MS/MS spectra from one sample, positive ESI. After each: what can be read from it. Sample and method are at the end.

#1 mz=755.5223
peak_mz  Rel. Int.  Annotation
629.5128  1.00  C40H69O5+
317.2466  0.84  C21H33O2+
373.2744  0.78  C24H37O3+
630.5155  0.48
313.2727  0.28  C19H37O3+
571.4708  0.26  C37H63O4+
374.2756  0.22
318.2505  0.19
391.2826  0.17  C24H39O4+
183.0429  0.16  C12H7O2+
Tentative composition C42H76O9P+. RT = 11.7 min

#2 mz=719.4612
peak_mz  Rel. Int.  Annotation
597.4872  1.00  C37H66NaO4+
595.4711  0.67  C37H64NaO4+
598.4919  0.23
596.4761  0.22
148.9973  0.17  C2H7NaO4P+
335.2591  0.17  C21H35O3+
719.4632  0.15  C39H69NaO8P+ (precursor)
261.2203  0.14  C18H29O+
593.4538  0.13
183.0419  0.12
Tentative composition C39H69NaO8P+. RT = 11.7 min.
Ranked candidates for C39H69O8P [M+Na]+: 0.30 CCC=CCC=CCC=CCCCCCCCC(=O)OC(COC(=O)CCCCCCCC=CCCCCCC)COP(=O)(O)OCC; 0.70 other

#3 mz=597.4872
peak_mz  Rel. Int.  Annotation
597.4860  1.00  C39H65O4+ (precursor)
121.1018  0.18  C9H13+
261.2199  0.17  C18H29O+
95.0853  0.17  C7H11+
595.4747  0.16
135.1164  0.15  C10H15+
109.1012  0.12  C8H13+
147.1164  0.11  C11H15+
161.1320  0.11  C12H17+
149.1336  0.10
Tentative composition C39H65O4+. RT = 11.7 min

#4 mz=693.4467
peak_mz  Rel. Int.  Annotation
571.4708  1.00  C35H64NaO4+
693.4496  0.34  C37H67NaO8P+ (precursor)
572.4759  0.24
595.4691  0.23  C37H64NaO4+ (H3PO4 lost)
573.4877  0.22
148.9969  0.16  C2H7NaO4P+
596.4696  0.16
574.4870  0.14
121.1012  0.12  C9H13+
261.2219  0.11  C18H29O+
Likely formula C37H67O8P ([M+Na]+, ion C37H67NaO8P+). RT = 11.7 min.
Ranked candidates for C37H67O8P [M+Na]+: 0.15 CCC=CCC=CCC=CCCCCCCCC(=O)OC(COC(=O)CCCCCCCCCCCCC)COP(=O)(O)OCC; 0.05 CCCC=CCC=CCCCCCCCC(=O)OC(COC(=O)CCCCCCCC=CCCCCCC)COP(=O)(O)OCC; 0.80 other

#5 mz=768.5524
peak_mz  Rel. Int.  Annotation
597.4870  1.00
598.4924  0.46
249.1826  0.16
335.2554  0.13
195.0025  0.12
337.2758  0.12  C24H35N+•
595.4688  0.11  C32H68O7P+
599.4999  0.11
183.0412  0.10  C5H12O5P+
596.4772  0.07
Tentative composition C43H79NO8P+. RT = 11.8 min

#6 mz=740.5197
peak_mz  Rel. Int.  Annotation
148.9971  1.00
619.4692  0.98  C34H68O7P+
597.4869  0.75
598.4898  0.24
617.4535  0.12  C34H66O7P+
465.2360  0.10
599.4963  0.08
167.0076  0.08
467.2517  0.08
620.4706  0.07
Tentative composition C41H75NO8P+. Likely class: Glycerophospholipids. RT = 11.9 min

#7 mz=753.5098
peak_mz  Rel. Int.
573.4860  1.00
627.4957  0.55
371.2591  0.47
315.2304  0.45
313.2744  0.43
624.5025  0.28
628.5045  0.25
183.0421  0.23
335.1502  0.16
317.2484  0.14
No confident formula. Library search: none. RT = 12.1 min

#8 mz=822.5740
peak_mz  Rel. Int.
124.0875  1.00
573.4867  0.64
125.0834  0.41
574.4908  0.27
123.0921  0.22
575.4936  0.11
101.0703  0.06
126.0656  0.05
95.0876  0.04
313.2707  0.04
Small ions: 123.0921 C7H11N2+, 101.0703 C4H9N2O+. No confident formula. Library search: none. RT = 12.2 min

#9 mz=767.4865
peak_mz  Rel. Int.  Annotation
195.0030  1.00  C3H9NaO6P+
573.4854  0.33
767.4818  0.16  C40H73NaO10P+ (precursor)
574.4925  0.13
595.4642  0.12
596.4708  0.11
599.5077  0.08
69.0397  0.05
597.4846  0.04
Tentative composition C40H73NaO10P+. RT = 12.3 min

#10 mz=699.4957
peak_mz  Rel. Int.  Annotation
573.4878  1.00  C37H65O4+
574.4915  0.44
313.2737  0.14  C19H37O3+
183.0422  0.10  C5H12O5P+
261.2207  0.09  C18H29O+
239.2374  0.08  C16H31O+
575.4935  0.07
335.2587  0.05  C21H35O3+
135.1168  0.05  C10H15+
95.0851  0.05  C7H11+
[M+H]+ of C39H71O8P; a weak lead is CCC=CCC=CCC=CCCCCCCCC(=O)OC(COC(=O)CCCCCCCCCCCCCCC)COP(=O)(O)OCC or something close to it. Likely class: Glycerophospholipids. RT = 12.4 min.
Ranked candidates for C39H71O8P [M+H]+: 0.68 CCC=CCC=CCC=CCCCCCCCC(=O)OC(COC(=O)CCCCCCCCCCCCCCC)COP(=O)(O)OCC; 0.04 CCC=CCC=CCC=CCCCCCCCC(=O)OCC(COP(=O)(O)OCC)OC(=O)CCCCCCCCCCCCCCC (in silico); 0.28 other

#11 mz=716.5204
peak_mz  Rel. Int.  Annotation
148.9974  1.00
573.4877  0.70  C37H65O4+
595.4681  0.69  C32H68O7P+
574.4889  0.17
465.2383  0.12
167.0076  0.07
239.2360  0.06  C16H31O+
596.4742  0.05
443.2524  0.05
261.2220  0.05  C18H29O+
Tentative composition C39H75NO8P+. RT = 12.4 min.
Ranked candidates for C39H71O8P [M+NH4]+: 0.30 CCC=CCC=CCC=CCCCCCCCC(=O)OC(COC(=O)CCCCCCCCCCCCCCC)COP(=O)(O)OCC; 0.70 other

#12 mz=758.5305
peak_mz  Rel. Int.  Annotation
573.4878  1.00  C37H65O4+
574.4916  0.42
755.4512  0.11
575.4962  0.08
183.0411  0.06  C5H12O5P+
313.2744  0.06  C19H37O3+
335.1507  0.05
635.4013  0.04
261.2233  0.04
239.2338  0.04
Tentative composition C41H77NO9P+. RT = 12.7 min

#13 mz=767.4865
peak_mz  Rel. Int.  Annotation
195.0029  1.00  C3H9NaO6P+
767.4833  0.34  C40H73NaO10P+ (precursor)
599.5046  0.34  C39H67O4+
573.4869  0.31
600.5080  0.13
595.4592  0.13
596.4852  0.09
597.4859  0.09
575.5071  0.07
574.4930  0.07
Tentative composition C40H73NaO10P+. RT = 12.9 min

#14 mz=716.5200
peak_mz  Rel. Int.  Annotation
148.9972  1.00
595.4705  0.96  C32H68O7P+
573.4885  0.95  C37H65O4+
574.4921  0.24
465.2400  0.12
443.2539  0.07  C23H40O6P+
167.0071  0.07
596.4773  0.05
121.1015  0.05  C9H13+
239.2401  0.05
Tentative composition C39H75NO8P+. RT = 13.0 min.
Ranked candidates for C39H71O8P [M+NH4]+: 0.30 CCC=CCC=CCC=CCCCCCCCC(=O)OC(COC(=O)CCCCCCCCCCCCCCC)COP(=O)(O)OCC; 0.70 other

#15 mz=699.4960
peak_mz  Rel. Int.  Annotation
573.4878  1.00  C37H65O4+
574.4904  0.43
313.2737  0.13  C19H37O3+
261.2208  0.09  C18H29O+
183.0420  0.09  C5H12O5P+
575.4949  0.07
239.2370  0.07  C16H31O+
335.2578  0.06  C21H35O3+
135.1169  0.05  C10H15+
95.0856  0.04  C7H11+
[M+H]+ of C39H71O8P; a weak lead is CCC=CCC=CCC=CCCCCCCCC(=O)OC(COC(=O)CCCCCCCCCCCCCCC)COP(=O)(O)OCC or something close to it. Likely class: Glycerophospholipids. RT = 13.1 min.
Ranked candidates for C39H71O8P [M+H]+: 0.68 CCC=CCC=CCC=CCCCCCCCC(=O)OC(COC(=O)CCCCCCCCCCCCCCC)COP(=O)(O)OCC; 0.04 CCC=CCC=CCC=CCCCCCCCC(=O)OCC(COP(=O)(O)OCC)OC(=O)CCCCCCCCCCCCCCC (in silico); 0.28 other

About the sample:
Source given for the study: food metagenome
MS platform: maXis
Sample metadata: method: dilution 1x; material: napa cabbage
Project: GFOP - subsets - Qemistree
